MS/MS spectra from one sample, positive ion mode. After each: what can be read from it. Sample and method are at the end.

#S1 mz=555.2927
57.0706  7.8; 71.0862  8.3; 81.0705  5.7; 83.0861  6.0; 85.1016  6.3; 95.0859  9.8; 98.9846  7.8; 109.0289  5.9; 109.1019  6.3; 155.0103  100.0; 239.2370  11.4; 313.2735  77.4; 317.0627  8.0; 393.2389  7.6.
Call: Tentatively the lipid LPI 16:0 (C25H49O12P, [M+H-H2O]+). Eluted at 6.6 min.
Fragment ions: 57.0706: C4H9+ | 71.0862: C5H11+ | 81.0705: C6H9+ | 83.0861: C6H11+ | 85.1016: C6H13+ | 95.0859: C7H11+ | 98.9846: H4O4P+ | 109.0289: C6H5O2+ | 109.1019: C8H13+ | 155.0103: C3H8O5P+ | 239.2370: C16H31O+ | 313.2735: C19H37O3+ | 317.0627: C9H18O10P+ | 393.2389: C19H38O6P+

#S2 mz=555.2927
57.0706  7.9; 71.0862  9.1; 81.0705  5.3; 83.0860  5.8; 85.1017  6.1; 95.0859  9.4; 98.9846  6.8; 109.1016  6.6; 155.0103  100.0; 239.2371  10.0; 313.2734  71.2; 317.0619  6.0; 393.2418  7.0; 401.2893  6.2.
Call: Tentatively the lipid LPI 16:0 (C25H49O12P, [M+H-H2O]+). Eluted at 6.6 min.
Fragment ions: 57.0706: C4H9+ | 71.0862: C5H11+ | 81.0705: C6H9+ | 83.0860: C6H11+ | 85.1017: C6H13+ | 95.0859: C7H11+ | 98.9846: H4O4P+ | 109.1016: C8H13+ | 155.0103: C3H8O5P+ | 239.2371: C16H31O+ | 313.2734: C19H37O3+ | 317.0619: C9H18O10P+ | 393.2418: C19H38O6P+ | 401.2893: C22H41O6+

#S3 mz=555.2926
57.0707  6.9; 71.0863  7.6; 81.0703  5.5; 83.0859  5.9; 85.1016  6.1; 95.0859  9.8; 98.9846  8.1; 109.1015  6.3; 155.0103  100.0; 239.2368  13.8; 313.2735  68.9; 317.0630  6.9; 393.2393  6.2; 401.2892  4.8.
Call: Tentatively the lipid LPI 16:0 (C25H49O12P, [M+H-H2O]+). Eluted at 6.6 min.
Fragment ions: 57.0707: C4H9+ | 71.0863: C5H11+ | 81.0703: C6H9+ | 83.0859: C6H11+ | 85.1016: C6H13+ | 95.0859: C7H11+ | 98.9846: H4O4P+ | 109.1015: C8H13+ | 155.0103: C3H8O5P+ | 239.2368: C16H31O+ | 313.2735: C19H37O3+ | 317.0630: C9H18O10P+ | 393.2393: C19H38O6P+ | 401.2892: C22H41O6+

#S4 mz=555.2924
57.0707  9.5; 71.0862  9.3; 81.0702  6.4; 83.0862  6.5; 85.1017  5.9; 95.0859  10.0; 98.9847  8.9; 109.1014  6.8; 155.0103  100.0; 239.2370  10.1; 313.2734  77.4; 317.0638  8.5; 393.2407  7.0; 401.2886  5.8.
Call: Tentatively the lipid LPI 16:0 (C25H49O12P, [M+H-H2O]+). Eluted at 6.6 min.
Fragment ions: 57.0707: C4H9+ | 71.0862: C5H11+ | 81.0702: C6H9+ | 83.0862: C6H11+ | 85.1017: C6H13+ | 95.0859: C7H11+ | 98.9847: H4O4P+ | 109.1014: C8H13+ | 155.0103: C3H8O5P+ | 239.2370: C16H31O+ | 313.2734: C19H37O3+ | 317.0638: C9H18O10P+ | 393.2407: C19H38O6P+ | 401.2886: C22H41O6+

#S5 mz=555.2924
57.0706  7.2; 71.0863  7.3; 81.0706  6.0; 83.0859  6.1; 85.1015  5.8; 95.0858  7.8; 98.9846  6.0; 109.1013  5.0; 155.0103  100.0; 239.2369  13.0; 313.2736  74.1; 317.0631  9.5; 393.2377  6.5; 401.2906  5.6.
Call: Tentatively the lipid LPI 16:0 (C25H49O12P, [M+H-H2O]+). Eluted at 6.6 min.
Fragment ions: 57.0706: C4H9+ | 71.0863: C5H11+ | 81.0706: C6H9+ | 83.0859: C6H11+ | 85.1015: C6H13+ | 95.0858: C7H11+ | 98.9846: H4O4P+ | 109.1013: C8H13+ | 155.0103: C3H8O5P+ | 239.2369: C16H31O+ | 313.2736: C19H37O3+ | 317.0631: C9H18O10P+ | 401.2906: C22H41O6+

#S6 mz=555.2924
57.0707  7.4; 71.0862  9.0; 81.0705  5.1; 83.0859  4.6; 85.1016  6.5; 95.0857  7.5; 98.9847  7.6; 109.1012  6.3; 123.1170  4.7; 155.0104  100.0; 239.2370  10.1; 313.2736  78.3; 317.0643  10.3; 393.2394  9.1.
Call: Tentatively the lipid LPI 16:0 (C25H49O12P, [M+H-H2O]+). Eluted at 6.7 min.
Fragment ions: 57.0707: C4H9+ | 71.0862: C5H11+ | 81.0705: C6H9+ | 83.0859: C6H11+ | 85.1016: C6H13+ | 95.0857: C7H11+ | 98.9847: H4O4P+ | 109.1012: C8H13+ | 123.1170: C9H15+ | 155.0104: C3H8O5P+ | 239.2370: C16H31O+ | 313.2736: C19H37O3+ | 317.0643: C9H18O10P+ | 393.2394: C19H38O6P+

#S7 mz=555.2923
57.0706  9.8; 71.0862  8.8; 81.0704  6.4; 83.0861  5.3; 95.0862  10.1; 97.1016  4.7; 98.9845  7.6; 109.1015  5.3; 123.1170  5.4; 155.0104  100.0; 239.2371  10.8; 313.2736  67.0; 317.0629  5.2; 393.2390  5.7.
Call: Tentatively the lipid LPI 16:0 (C25H49O12P, [M+H-H2O]+). Eluted at 6.7 min.
Fragment ions: 57.0706: C4H9+ | 71.0862: C5H11+ | 81.0704: C6H9+ | 83.0861: C6H11+ | 95.0862: C7H11+ | 97.1016: C7H13+ | 98.9845: H4O4P+ | 109.1015: C8H13+ | 123.1170: C9H15+ | 155.0104: C3H8O5P+ | 239.2371: C16H31O+ | 313.2736: C19H37O3+ | 317.0629: C9H18O10P+ | 393.2390: C19H38O6P+

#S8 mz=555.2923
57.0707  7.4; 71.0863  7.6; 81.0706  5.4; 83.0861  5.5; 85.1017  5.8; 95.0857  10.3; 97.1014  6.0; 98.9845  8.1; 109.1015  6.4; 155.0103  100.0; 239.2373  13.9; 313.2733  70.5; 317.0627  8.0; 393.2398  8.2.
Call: Tentatively the lipid LPI 16:0 (C25H49O12P, [M+H-H2O]+). Eluted at 6.7 min.
Fragment ions: 57.0707: C4H9+ | 71.0863: C5H11+ | 81.0706: C6H9+ | 83.0861: C6H11+ | 85.1017: C6H13+ | 95.0857: C7H11+ | 97.1014: C7H13+ | 98.9845: H4O4P+ | 109.1015: C8H13+ | 155.0103: C3H8O5P+ | 239.2373: C16H31O+ | 313.2733: C19H37O3+ | 317.0627: C9H18O10P+ | 393.2398: C19H38O6P+

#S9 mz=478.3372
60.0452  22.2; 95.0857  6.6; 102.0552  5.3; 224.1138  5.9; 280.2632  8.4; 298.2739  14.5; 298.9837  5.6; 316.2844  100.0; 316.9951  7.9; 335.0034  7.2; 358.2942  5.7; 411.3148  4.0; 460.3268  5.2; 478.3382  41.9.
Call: Tentatively the lipid HexCer 18:0;O2 (C24H47NO8, [M+H]+). Eluted at 6.7 min.
Fragment ions: 60.0452: C2H6NO+ | 95.0857: C7H11+ | 102.0552: C4H8NO2+ | 224.1138: C8H18NO6+ | 280.2632: C18H34NO+ | 298.2739: C18H36NO2+ | 316.2844: C18H38NO3+ | 358.2942: C20H40NO4+ | 460.3268: C24H46NO7+ (loss of H2O) | 478.3382: C24H48NO8+ (precursor)

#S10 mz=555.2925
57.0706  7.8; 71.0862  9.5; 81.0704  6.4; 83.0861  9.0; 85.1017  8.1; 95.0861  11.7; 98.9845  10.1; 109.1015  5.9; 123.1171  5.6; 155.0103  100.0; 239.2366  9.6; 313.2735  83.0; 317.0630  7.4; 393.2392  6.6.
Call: Tentatively the lipid LPI 16:0 (C25H49O12P, [M+H-H2O]+). Eluted at 6.7 min.
Fragment ions: 57.0706: C4H9+ | 71.0862: C5H11+ | 81.0704: C6H9+ | 83.0861: C6H11+ | 85.1017: C6H13+ | 95.0861: C7H11+ | 98.9845: H4O4P+ | 109.1015: C8H13+ | 123.1171: C9H15+ | 155.0103: C3H8O5P+ | 239.2366: C16H31O+ | 313.2735: C19H37O3+ | 317.0630: C9H18O10P+ | 393.2392: C19H38O6P+

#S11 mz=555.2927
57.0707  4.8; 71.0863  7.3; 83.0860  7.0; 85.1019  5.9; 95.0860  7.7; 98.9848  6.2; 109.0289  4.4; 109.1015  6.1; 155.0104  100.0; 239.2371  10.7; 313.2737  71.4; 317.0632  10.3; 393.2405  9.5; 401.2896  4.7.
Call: Tentatively the lipid LPI 16:0 (C25H49O12P, [M+H-H2O]+). Eluted at 6.7 min.
Fragment ions: 57.0707: C4H9+ | 71.0863: C5H11+ | 83.0860: C6H11+ | 85.1019: C6H13+ | 95.0860: C7H11+ | 98.9848: H4O4P+ | 109.0289: C6H5O2+ | 109.1015: C8H13+ | 155.0104: C3H8O5P+ | 239.2371: C16H31O+ | 313.2737: C19H37O3+ | 317.0632: C9H18O10P+ | 393.2405: C19H38O6P+ | 401.2896: C22H41O6+

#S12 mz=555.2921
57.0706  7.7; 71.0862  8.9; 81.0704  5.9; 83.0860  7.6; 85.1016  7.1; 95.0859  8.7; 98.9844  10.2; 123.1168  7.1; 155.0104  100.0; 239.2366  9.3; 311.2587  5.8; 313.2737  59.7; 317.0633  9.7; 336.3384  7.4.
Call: Tentatively the lipid LPI 16:0 (C25H49O12P, [M+H-H2O]+). Eluted at 6.8 min.
Fragment ions: 57.0706: C4H9+ | 71.0862: C5H11+ | 81.0704: C6H9+ | 83.0860: C6H11+ | 85.1016: C6H13+ | 95.0859: C7H11+ | 98.9844: H4O4P+ | 123.1168: C9H15+ | 155.0104: C3H8O5P+ | 239.2366: C16H31O+ | 311.2587: C19H35O3+ | 313.2737: C19H37O3+ | 317.0633: C9H18O10P+

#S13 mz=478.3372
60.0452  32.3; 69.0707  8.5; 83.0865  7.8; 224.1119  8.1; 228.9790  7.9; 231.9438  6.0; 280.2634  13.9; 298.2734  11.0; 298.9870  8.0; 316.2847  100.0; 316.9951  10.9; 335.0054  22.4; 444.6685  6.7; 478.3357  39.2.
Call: C24H48NO8+; most likely C24H47NO8 as [M+H]+. No structure assigned. Eluted at 6.8 min.
Fragment ions: 60.0452: C2H6NO+ | 69.0707: C5H9+ | 83.0865: C6H11+ | 280.2634: C18H34NO+ | 298.2734: C18H36NO2+ | 316.2847: C18H38NO3+ | 478.3357: C24H48NO8+ (precursor)

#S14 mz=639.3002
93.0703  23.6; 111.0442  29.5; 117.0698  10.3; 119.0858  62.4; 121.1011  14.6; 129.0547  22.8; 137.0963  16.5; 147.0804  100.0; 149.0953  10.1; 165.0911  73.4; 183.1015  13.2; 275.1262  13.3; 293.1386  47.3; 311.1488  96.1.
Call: Small ions: 137.0963 C9H13O+, 129.0547 C6H9O3+, 121.1011 C9H13+, 119.0858 C9H11+, 117.0698 C9H9+, 111.0442 C6H7O2+, 93.0703 C7H9+. Eluted at 7.2 min.

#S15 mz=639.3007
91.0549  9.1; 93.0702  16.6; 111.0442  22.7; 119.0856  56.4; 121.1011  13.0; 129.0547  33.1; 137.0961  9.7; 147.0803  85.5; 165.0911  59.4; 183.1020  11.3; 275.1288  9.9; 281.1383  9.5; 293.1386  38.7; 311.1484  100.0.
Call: Ion formula probably C32H47O13+. Another ion of the same compound would help confirm this. Eluted at 7.2 min.
Fragment ions: 91.0549: C7H7+ | 93.0702: C7H9+ | 111.0442: C6H7O2+ | 119.0856: C9H11+ | 121.1011: C9H13+ | 129.0547: C6H9O3+ | 137.0961: C9H13O+ | 147.0803: C10H11O+ | 165.0911: C10H13O2+ | 183.1020: C10H15O3+ | 275.1288: C16H19O4+ | 281.1383: C15H21O5+ | 293.1386: C16H21O5+ | 311.1484: C16H23O6+

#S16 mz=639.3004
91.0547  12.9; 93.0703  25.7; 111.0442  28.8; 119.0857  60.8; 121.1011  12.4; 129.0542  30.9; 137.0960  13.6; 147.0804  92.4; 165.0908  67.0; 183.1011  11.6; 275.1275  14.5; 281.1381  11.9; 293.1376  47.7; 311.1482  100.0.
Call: Ion formula probably C32H47O13+. Another ion of the same compound would help confirm this. Eluted at 7.2 min.
Fragment ions: 91.0547: C7H7+ | 93.0703: C7H9+ | 111.0442: C6H7O2+ | 119.0857: C9H11+ | 121.1011: C9H13+ | 129.0542: C6H9O3+ | 137.0960: C9H13O+ | 147.0804: C10H11O+ | 165.0908: C10H13O2+ | 183.1011: C10H15O3+ | 275.1275: C16H19O4+ | 281.1381: C15H21O5+ | 293.1376: C16H21O5+ | 311.1482: C16H23O6+

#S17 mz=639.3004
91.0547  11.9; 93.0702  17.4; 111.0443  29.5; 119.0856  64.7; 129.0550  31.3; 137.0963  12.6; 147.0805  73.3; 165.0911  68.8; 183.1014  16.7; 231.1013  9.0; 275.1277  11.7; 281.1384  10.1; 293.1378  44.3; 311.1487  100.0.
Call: Ion formula probably C32H47O13+. Another ion of the same compound would help confirm this. Eluted at 7.3 min.
Fragment ions: 91.0547: C7H7+ | 93.0702: C7H9+ | 111.0443: C6H7O2+ | 119.0856: C9H11+ | 129.0550: C6H9O3+ | 137.0963: C9H13O+ | 147.0805: C10H11O+ | 165.0911: C10H13O2+ | 183.1014: C10H15O3+ | 231.1013: C14H15O3+ | 275.1277: C16H19O4+ | 281.1384: C15H21O5+ | 293.1378: C16H21O5+ | 311.1487: C16H23O6+

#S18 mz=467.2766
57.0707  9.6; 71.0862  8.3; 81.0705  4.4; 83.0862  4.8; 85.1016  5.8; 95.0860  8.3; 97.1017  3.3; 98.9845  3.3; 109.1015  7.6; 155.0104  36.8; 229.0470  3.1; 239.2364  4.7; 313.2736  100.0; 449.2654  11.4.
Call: Ion formula probably C22H44O8P+. Class: Glycerophospholipids. Eluted at 7.3 min.
Fragment ions: 57.0707: C4H9+ | 71.0862: C5H11+ | 81.0705: C6H9+ | 83.0862: C6H11+ | 85.1016: C6H13+ | 95.0860: C7H11+ | 109.1015: C8H13+ | 155.0104: C3H8O5P+ | 239.2364: C16H31O+ | 313.2736: C19H37O3+ | 449.2654: C22H42O7P+ (loss of H2O)

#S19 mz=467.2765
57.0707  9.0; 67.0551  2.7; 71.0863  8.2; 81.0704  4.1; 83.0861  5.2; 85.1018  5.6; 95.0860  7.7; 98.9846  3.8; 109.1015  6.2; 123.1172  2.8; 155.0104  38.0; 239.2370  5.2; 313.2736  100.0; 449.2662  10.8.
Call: Ion formula probably C22H44O8P+. Class: Glycerophospholipids. Eluted at 7.3 min.
Fragment ions: 57.0707: C4H9+ | 71.0863: C5H11+ | 81.0704: C6H9+ | 83.0861: C6H11+ | 85.1018: C6H13+ | 95.0860: C7H11+ | 109.1015: C8H13+ | 155.0104: C3H8O5P+ | 239.2370: C16H31O+ | 313.2736: C19H37O3+ | 449.2662: C22H42O7P+ (loss of H2O)

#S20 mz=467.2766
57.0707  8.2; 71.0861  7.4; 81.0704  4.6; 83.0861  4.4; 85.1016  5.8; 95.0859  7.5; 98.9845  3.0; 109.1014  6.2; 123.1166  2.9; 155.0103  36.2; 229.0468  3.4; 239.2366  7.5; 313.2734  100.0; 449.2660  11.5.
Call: Ion formula probably C22H44O8P+. Class: Glycerophospholipids. Eluted at 7.4 min.
Fragment ions: 57.0707: C4H9+ | 71.0861: C5H11+ | 81.0704: C6H9+ | 83.0861: C6H11+ | 85.1016: C6H13+ | 95.0859: C7H11+ | 109.1014: C8H13+ | 155.0103: C3H8O5P+ | 239.2366: C16H31O+ | 313.2734: C19H37O3+ | 449.2660: C22H42O7P+ (loss of H2O)

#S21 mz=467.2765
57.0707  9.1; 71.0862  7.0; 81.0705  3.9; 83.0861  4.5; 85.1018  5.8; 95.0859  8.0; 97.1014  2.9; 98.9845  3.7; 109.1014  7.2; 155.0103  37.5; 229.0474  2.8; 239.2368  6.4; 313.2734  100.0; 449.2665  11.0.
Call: Ion formula probably C22H44O8P+. Class: Glycerophospholipids. Eluted at 7.4 min.
Fragment ions: 57.0707: C4H9+ | 71.0862: C5H11+ | 83.0861: C6H11+ | 85.1018: C6H13+ | 95.0859: C7H11+ | 109.1014: C8H13+ | 155.0103: C3H8O5P+ | 239.2368: C16H31O+ | 313.2734: C19H37O3+ | 449.2665: C22H42O7P+ (loss of H2O)

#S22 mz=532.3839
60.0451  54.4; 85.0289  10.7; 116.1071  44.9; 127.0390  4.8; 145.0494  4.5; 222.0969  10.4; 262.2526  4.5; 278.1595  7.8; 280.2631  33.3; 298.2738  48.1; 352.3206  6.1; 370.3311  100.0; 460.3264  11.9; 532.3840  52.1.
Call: Ion formula probably C28H54NO8+. Eluted at 7.4 min.
Fragment ions: 60.0451: C2H6NO+ | 85.0289: C4H5O2+ | 116.1071: C6H14NO+ | 127.0390: C6H7O3+ | 145.0494: C6H9O4+ | 222.0969: C8H16NO6+ | 262.2526: C18H32N+ | 278.1595: C12H24NO6+ | 280.2631: C18H34NO+ | 298.2738: C18H36NO2+ | 352.3206: C22H42NO2+ | 370.3311: C22H44NO3+ | 460.3264: C24H46NO7+ (loss of C4H8O) | 532.3840: C28H54NO8+ (precursor)

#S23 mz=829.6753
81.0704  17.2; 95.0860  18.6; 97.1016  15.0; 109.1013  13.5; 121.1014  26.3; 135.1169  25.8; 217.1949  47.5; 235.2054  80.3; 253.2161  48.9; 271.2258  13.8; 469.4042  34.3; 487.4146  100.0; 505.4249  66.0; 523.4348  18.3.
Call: Ion formula probably C48H93O10+. Eluted at 7.4 min.
Fragment ions: 81.0704: C6H9+ | 95.0860: C7H11+ | 97.1016: C7H13+ | 109.1013: C8H13+ | 121.1014: C9H13+ | 135.1169: C10H15+ | 217.1949: C16H25+ | 235.2054: C16H27O+ | 253.2161: C16H29O2+ | 271.2258: C16H31O3+ | 523.4348: C32H59O5+

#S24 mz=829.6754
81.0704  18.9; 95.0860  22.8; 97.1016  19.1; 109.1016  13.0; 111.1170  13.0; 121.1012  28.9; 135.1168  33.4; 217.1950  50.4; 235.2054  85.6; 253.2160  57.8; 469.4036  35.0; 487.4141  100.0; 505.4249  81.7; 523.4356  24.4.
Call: Ion formula probably C48H93O10+. Eluted at 7.4 min.
Fragment ions: 81.0704: C6H9+ | 95.0860: C7H11+ | 97.1016: C7H13+ | 109.1016: C8H13+ | 111.1170: C8H15+ | 121.1012: C9H13+ | 135.1168: C10H15+ | 217.1950: C16H25+ | 235.2054: C16H27O+ | 253.2160: C16H29O2+ | 523.4356: C32H59O5+

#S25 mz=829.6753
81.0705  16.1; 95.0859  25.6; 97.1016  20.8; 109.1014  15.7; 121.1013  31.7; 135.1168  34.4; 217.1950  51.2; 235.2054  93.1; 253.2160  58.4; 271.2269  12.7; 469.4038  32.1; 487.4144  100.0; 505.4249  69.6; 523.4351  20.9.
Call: Ion formula probably C48H93O10+. Eluted at 7.5 min.
Fragment ions: 81.0705: C6H9+ | 95.0859: C7H11+ | 97.1016: C7H13+ | 109.1014: C8H13+ | 121.1013: C9H13+ | 135.1168: C10H15+ | 217.1950: C16H25+ | 235.2054: C16H27O+ | 253.2160: C16H29O2+ | 271.2269: C16H31O3+ | 523.4351: C32H59O5+

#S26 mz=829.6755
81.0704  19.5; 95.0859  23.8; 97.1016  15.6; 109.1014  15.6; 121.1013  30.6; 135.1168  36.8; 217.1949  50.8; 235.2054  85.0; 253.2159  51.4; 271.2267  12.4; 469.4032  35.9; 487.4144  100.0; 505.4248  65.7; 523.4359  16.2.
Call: Ion formula probably C48H93O10+. Eluted at 7.5 min.
Fragment ions: 81.0704: C6H9+ | 95.0859: C7H11+ | 97.1016: C7H13+ | 109.1014: C8H13+ | 121.1013: C9H13+ | 135.1168: C10H15+ | 217.1949: C16H25+ | 235.2054: C16H27O+ | 253.2159: C16H29O2+ | 271.2267: C16H31O3+ | 523.4359: C32H59O5+

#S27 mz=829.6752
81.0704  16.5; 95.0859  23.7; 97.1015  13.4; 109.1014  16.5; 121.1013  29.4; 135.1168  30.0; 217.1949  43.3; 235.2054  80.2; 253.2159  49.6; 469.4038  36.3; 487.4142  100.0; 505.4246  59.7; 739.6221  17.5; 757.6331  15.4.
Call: Ion formula probably C48H93O10+. Eluted at 7.5 min.
Fragment ions: 81.0704: C6H9+ | 95.0859: C7H11+ | 97.1015: C7H13+ | 109.1014: C8H13+ | 121.1013: C9H13+ | 135.1168: C10H15+ | 217.1949: C16H25+ | 235.2054: C16H27O+ | 253.2159: C16H29O2+ | 739.6221: C48H83O5+ (loss of H10O5) | 757.6331: C48H85O6+ (loss of H8O4)

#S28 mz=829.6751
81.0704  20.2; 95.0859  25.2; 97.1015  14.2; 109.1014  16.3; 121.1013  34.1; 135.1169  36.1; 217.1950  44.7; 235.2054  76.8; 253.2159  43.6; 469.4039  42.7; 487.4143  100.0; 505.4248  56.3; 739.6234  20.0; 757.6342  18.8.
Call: Ion formula probably C48H93O10+. Eluted at 7.5 min.
Fragment ions: 81.0704: C6H9+ | 95.0859: C7H11+ | 97.1015: C7H13+ | 109.1014: C8H13+ | 121.1013: C9H13+ | 135.1169: C10H15+ | 217.1950: C16H25+ | 235.2054: C16H27O+ | 253.2159: C16H29O2+ | 739.6234: C48H83O5+ (loss of H10O5) | 757.6342: C48H85O6+ (loss of H8O4)

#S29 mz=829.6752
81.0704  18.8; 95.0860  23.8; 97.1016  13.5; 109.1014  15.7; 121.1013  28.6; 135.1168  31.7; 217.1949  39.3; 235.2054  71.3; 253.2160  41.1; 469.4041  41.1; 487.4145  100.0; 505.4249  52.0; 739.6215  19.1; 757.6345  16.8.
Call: Ion formula probably C48H93O10+. Eluted at 7.6 min.
Fragment ions: 81.0704: C6H9+ | 95.0860: C7H11+ | 97.1016: C7H13+ | 109.1014: C8H13+ | 121.1013: C9H13+ | 135.1168: C10H15+ | 217.1949: C16H25+ | 235.2054: C16H27O+ | 253.2160: C16H29O2+ | 739.6215: C48H83O5+ (loss of H10O5) | 757.6345: C48H85O6+ (loss of H8O4)

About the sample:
Species: Senegalia roemeriana
Mass spectrometer: Orbitrap Fusion
Run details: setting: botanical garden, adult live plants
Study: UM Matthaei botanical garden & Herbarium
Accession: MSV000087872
